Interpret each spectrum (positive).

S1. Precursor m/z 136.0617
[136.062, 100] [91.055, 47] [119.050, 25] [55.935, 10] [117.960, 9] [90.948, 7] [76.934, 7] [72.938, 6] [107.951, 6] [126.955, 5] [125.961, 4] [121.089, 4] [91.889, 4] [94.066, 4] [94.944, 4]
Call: Tentative composition C5H6N5+. The call may need more than this one scan. Eluted at 0.4 min.

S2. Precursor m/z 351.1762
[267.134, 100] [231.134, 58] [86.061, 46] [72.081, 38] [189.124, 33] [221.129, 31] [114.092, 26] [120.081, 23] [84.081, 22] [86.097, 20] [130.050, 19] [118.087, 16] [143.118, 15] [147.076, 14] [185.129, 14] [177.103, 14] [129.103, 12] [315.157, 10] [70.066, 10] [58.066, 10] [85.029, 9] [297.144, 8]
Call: C14H27N2O8+; most likely C14H26N2O8 as [M+H]+. No structure assigned. Class: Carboxylic acids and derivatives. Eluted at 0.5 min.
Peak formulas, by exact mass: m/z 58.066 C3H8N+ | m/z 70.066 C4H8N+ | m/z 72.081 C4H10N+ | m/z 84.081 C5H10N+ | m/z 85.029 C4H5O2+ | m/z 86.061 C4H8NO+ | m/z 86.097 C5H12N+ | m/z 114.092 C6H12NO+ | m/z 118.087 C5H12NO2+ | m/z 120.081 C8H10N+ | m/z 129.103 C6H13N2O+ | m/z 130.050 C5H8NO3+ | m/z 143.118 C7H15N2O+ | m/z 147.076 C5H11N2O3+ | m/z 177.103 C10H13N2O+ (loss of C4H14O7) | m/z 185.129 C9H17N2O2+ (loss of C5H10O6) | m/z 189.124 C8H17N2O3+ (loss of C6H10O5) | m/z 221.129 C12H17N2O2+ (loss of C2H10O6) | m/z 231.134 C10H19N2O4+ (loss of C4H8O4) | m/z 267.134 C13H19N2O4+ (loss of CH8O4) | m/z 315.157 C14H23N2O6+ (loss of 2 H2O)

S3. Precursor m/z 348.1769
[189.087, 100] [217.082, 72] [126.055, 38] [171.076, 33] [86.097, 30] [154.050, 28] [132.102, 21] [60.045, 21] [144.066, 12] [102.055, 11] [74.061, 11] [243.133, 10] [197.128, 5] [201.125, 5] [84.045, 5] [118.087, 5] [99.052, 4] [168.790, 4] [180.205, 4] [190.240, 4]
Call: Tentatively Ser-Glu-Ile, CCC(C)C(NC(=O)C(CCC(=O)O)NC(=O)C(N)CO)C(=O)O or a related isomer (C14H25N3O7, [M+H]+). Eluted at 0.7 min.
Peak formulas, by exact mass: m/z 60.045 C2H6NO+ | m/z 74.061 C3H8NO+ | m/z 84.045 C4H6NO+ | m/z 86.097 C5H12N+ | m/z 102.055 C4H8NO2+ | m/z 118.087 C5H12NO2+ | m/z 126.055 C6H8NO2+ | m/z 132.102 C6H14NO2+ | m/z 144.066 C6H10NO3+ | m/z 154.050 C7H8NO3+ (loss of C7H18N2O4) | m/z 171.076 C7H11N2O3+ (loss of C7H15NO4) | m/z 189.087 C7H13N2O4+ (loss of C7H13NO3) | m/z 197.128 C10H17N2O2+ (loss of C4H9NO5) | m/z 201.125 C9H17N2O3+ (loss of C5H9NO4) | m/z 217.082 C8H13N2O5+ (loss of C6H13NO2) | m/z 243.133 C11H19N2O4+ (loss of C3H7NO3)
Ranked candidates for C14H25N3O7 [M+H]+: Ser-Glu-Leu, CC(C)CC(NC(=O)C(CCC(=O)O)NC(=O)C(N)CO)C(=O)O (0.24) | Ser-Glu-Ile, CCC(C)C(NC(=O)C(CCC(=O)O)NC(=O)C(N)CO)C(=O)O (0.07) | not listed (0.69)

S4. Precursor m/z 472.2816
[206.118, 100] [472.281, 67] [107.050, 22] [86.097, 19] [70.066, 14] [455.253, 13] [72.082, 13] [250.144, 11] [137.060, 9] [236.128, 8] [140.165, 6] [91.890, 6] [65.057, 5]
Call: C26H38N3O5+; most likely C26H37N3O5 as [M+H]+. No structure assigned. Class: Phenols. Eluted at 2.9 min.
Peak formulas, by exact mass: m/z 70.066 C4H8N+ | m/z 72.082 C4H10N+ | m/z 86.097 C5H12N+ | m/z 107.050 C7H7O+ | m/z 137.060 C8H9O2+ | m/z 206.118 C12H16NO2+ | m/z 236.128 C13H18NO3+ | m/z 250.144 C14H20NO3+ | m/z 472.281 precursor
Ranked candidates for C26H37N3O5 [M+H]+: COc1cc(CCC(=O)NCCCCNCCCNC(=O)CCc2ccc(O)cc2)ccc1O (in silico) (0.18) | not listed (0.82)

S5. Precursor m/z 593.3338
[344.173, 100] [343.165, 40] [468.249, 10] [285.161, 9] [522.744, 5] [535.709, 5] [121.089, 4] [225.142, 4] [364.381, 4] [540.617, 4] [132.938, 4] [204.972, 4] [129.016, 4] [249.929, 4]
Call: C33H45N4O6+; most likely C33H44N4O6 as [M+H]+. No structure assigned. Class: Tetrapyrroles and derivatives. Eluted at 3.8 min.
Peak formulas, by exact mass: m/z 285.161 C17H21N2O2+ | m/z 343.165 C19H23N2O4+ | m/z 344.173 C19H24N2O4+• | m/z 468.249 C26H34N3O5+ (loss of C7H11NO)
Ranked candidates for C33H44N4O6 [M+H]+: CCC1=C(C)C(Cc2[nH]c(C=C3N=C(CC4NC(=O)C(C)C4CC)C(C)=C3CCC(=O)O)c(CCC(=O)O)c2C)NC1=O (in silico) (0.16) | not listed (0.84)

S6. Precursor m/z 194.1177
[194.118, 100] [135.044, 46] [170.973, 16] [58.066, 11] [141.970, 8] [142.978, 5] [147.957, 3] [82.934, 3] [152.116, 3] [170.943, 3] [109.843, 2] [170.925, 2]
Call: Tentatively (4-carboxyphenyl)methyl-trimethylazanium, C[N+](C)(C)Cc1ccc(C(=O)O)cc1 (C11H16NO2, [M]+). A better scan would help confirm this. Eluted at 3.8 min.
Peak formulas, by exact mass: m/z 58.066 C3H8N+ (loss of C8H8O2) | m/z 135.044 C8H7O2+ (loss of C3H9N) | m/z 194.118 precursor
Ranked candidates for C11H16NO2 [M]+: (4-carboxyphenyl)methyl-trimethylazanium, C[N+](C)(C)Cc1ccc(C(=O)O)cc1 (0.53) | (3-carboxyphenyl)methyl-trimethylazanium, C[N+](C)(C)Cc1cccc(C(=O)O)c1 (0.06) | not listed (0.41)

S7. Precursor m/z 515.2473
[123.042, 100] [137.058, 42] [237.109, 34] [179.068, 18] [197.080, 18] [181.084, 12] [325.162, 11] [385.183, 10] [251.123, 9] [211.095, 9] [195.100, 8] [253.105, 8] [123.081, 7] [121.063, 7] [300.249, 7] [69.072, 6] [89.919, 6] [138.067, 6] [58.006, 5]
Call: C23H40NaO11+; most likely C23H40O11 as [M+Na]+. No structure assigned. Eluted at 5.1 min.
Peak formulas, by exact mass: m/z 121.063 C6H10NaO+ | m/z 123.042 C5H8NaO2+ | m/z 123.081 C8H11O+ | m/z 137.058 C6H10NaO2+ | m/z 179.068 C8H12NaO3+ | m/z 181.084 C8H14NaO3+ | m/z 195.100 C9H16NaO3+ | m/z 197.080 C8H14NaO4+ | m/z 211.095 C9H16NaO4+ | m/z 237.109 C11H18NaO4+ | m/z 253.105 C11H18NaO5+ | m/z 325.162 C15H26NaO6+ (loss of C8H14O5)

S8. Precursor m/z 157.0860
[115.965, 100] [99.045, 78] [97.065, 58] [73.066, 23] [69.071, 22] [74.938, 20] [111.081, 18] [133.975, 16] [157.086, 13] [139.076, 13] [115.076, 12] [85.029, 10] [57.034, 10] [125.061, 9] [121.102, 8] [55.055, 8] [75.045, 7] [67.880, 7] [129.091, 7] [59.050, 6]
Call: Composition C8H13O3+; not identified further. Eluted at 5.2 min.
Peak formulas, by exact mass: m/z 55.055 C4H7+ (loss of C4H6O3) | m/z 57.034 C3H5O+ (loss of C5H8O2) | m/z 59.050 C3H7O+ (loss of C5H6O2) | m/z 69.071 C5H9+ (loss of C3H4O3) | m/z 73.066 C4H9O+ (loss of C4H4O2) | m/z 75.045 C3H7O2+ (loss of C5H6O) | m/z 85.029 C4H5O2+ (loss of C4H8O) | m/z 97.065 C6H9O+ (loss of C2H4O2) | m/z 99.045 C5H7O2+ (loss of C3H6O) | m/z 111.081 C7H11O+ (loss of CH2O2) | m/z 115.076 C6H11O2+ (loss of C2H2O) | m/z 125.061 C7H9O2+ (loss of CH4O) | m/z 129.091 C7H13O2+ (loss of CO) | m/z 139.076 C8H11O2+ (loss of H2O) | m/z 157.086 precursor
Ranked candidates for C8H12O3 [M+H]+: 4-hydroxy-6-methoxyhepta-3,5-dien-2-one, COC(C)=CC(O)=CC(C)=O (0.30) | not listed (0.70)

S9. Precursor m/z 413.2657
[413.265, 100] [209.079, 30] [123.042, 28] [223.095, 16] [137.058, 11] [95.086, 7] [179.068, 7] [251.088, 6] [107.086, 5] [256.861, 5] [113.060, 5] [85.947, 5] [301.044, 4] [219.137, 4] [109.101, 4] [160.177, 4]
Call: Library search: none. No confident formula. Low-mass fragments fit 113.060 C6H9O2+, 109.101 C8H13+, 107.086 C8H11+, 95.086 C7H11+. Eluted at 5.2 min.

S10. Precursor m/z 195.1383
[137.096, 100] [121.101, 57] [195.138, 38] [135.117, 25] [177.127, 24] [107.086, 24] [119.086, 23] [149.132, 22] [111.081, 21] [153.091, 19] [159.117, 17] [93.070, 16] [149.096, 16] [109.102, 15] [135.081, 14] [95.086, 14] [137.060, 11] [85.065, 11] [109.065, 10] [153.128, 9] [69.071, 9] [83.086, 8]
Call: Composition C12H19O2+; not identified further. A better scan would help confirm this. Eluted at 8.7 min.
Peak formulas, by exact mass: m/z 69.071 C5H9+ (loss of C7H10O2) | m/z 83.086 C6H11+ (loss of C6H8O2) | m/z 85.065 C5H9O+ (loss of C7H10O) | m/z 93.070 C7H9+ (loss of C5H10O2) | m/z 95.086 C7H11+ (loss of C5H8O2) | m/z 107.086 C8H11+ (loss of C4H8O2) | m/z 109.065 C7H9O+ (loss of C5H10O) | m/z 109.102 C8H13+ (loss of C4H6O2) | m/z 111.081 C7H11O+ (loss of C5H8O) | m/z 119.086 C9H11+ (loss of C3H8O2) | m/z 121.101 C9H13+ (loss of C3H6O2) | m/z 135.081 C9H11O+ (loss of C3H8O) | m/z 135.117 C10H15+ (loss of C2H4O2) | m/z 137.060 C8H9O2+ (loss of C4H10) | m/z 137.096 C9H13O+ (loss of C3H6O) | m/z 149.096 C10H13O+ (loss of C2H6O) | m/z 149.132 C11H17+ (loss of CH2O2) | m/z 153.091 C9H13O2+ (loss of C3H6) | m/z 153.128 C10H17O+ (loss of C2H2O) | m/z 159.117 C12H15+ (loss of 2 H2O) | m/z 177.127 C12H17O+ (loss of H2O) | m/z 195.138 precursor
Ranked candidates for C12H18O2 [M+H]+: 3,4,4-trimethyl-5-(2-oxopropyl)cyclohex-2-en-1-one, CC(=O)CC1CC(=O)C=C(C)C1(C)C (0.09) | 7,7-dimethyl-1-(2-oxopropyl)bicyclo[2.2.1]heptan-2-one, CC(=O)CC12CCC(CC1=O)C2(C)C (0.06) | not listed (0.85)

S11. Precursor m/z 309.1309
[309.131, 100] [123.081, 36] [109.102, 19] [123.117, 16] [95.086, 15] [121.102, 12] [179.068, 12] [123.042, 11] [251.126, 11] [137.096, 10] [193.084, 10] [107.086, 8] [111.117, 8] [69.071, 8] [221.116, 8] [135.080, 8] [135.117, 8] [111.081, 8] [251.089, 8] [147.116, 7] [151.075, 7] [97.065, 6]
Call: Tentative composition C14H22NaO6+. Eluted at 8.8 min.
Peak formulas, by exact mass: m/z 69.071 C5H9+ | m/z 95.086 C7H11+ | m/z 97.065 C6H9O+ | m/z 107.086 C8H11+ | m/z 109.102 C8H13+ | m/z 111.081 C7H11O+ (loss of C7H11NaO5) | m/z 111.117 C8H15+ (loss of C6H7NaO6) | m/z 121.102 C9H13+ (loss of C5H9NaO6) | m/z 123.042 C5H8NaO2+ (loss of C9H14O4) | m/z 123.081 C8H11O+ (loss of C6H11NaO5) | m/z 123.117 C9H15+ (loss of C5H7NaO6) | m/z 135.080 C9H11O+ (loss of C5H11NaO5) | m/z 135.117 C10H15+ (loss of C4H7NaO6) | m/z 137.096 C9H13O+ (loss of C5H9NaO5) | m/z 147.116 C11H15+ (loss of C3H7NaO6) | m/z 151.075 C9H11O2+ (loss of C5H11NaO4) | m/z 179.068 C8H12NaO3+ (loss of C6H10O3) | m/z 193.084 C9H14NaO3+ (loss of C5H8O3) | m/z 221.116 C11H18NaO3+ (loss of C3H4O3) | m/z 251.089 C11H16NaO5+ (loss of C3H6O) | m/z 251.126 C12H20NaO4+ (loss of C2H2O2) | m/z 309.131 precursor

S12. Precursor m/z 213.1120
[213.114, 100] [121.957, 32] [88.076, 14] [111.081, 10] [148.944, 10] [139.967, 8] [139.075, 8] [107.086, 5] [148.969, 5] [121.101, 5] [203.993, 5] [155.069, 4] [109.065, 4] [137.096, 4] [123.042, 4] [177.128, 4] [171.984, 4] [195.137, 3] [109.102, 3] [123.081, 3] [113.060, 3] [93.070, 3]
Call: Tentative composition C11H17O4+. The call may need more than this one scan. Eluted at 11.8 min.

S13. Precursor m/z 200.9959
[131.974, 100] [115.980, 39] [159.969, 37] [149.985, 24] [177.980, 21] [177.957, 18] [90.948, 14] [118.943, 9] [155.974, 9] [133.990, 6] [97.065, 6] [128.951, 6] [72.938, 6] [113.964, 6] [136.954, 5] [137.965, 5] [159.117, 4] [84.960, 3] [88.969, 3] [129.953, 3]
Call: Reads as inorganic or metal-containing ion. Eluted at 12.0 min.

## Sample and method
Study organism: Homo sapiens
Instrument: Q Exactive
Preparation in this study: Fecal extracts analysed by C18 reversed-phase UHPLC, positive polarity LC-MS/MS on a Q Exactive.
Method: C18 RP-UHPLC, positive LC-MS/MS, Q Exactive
Project: SEED - Hyperbaric Follow-Up Nov 2020
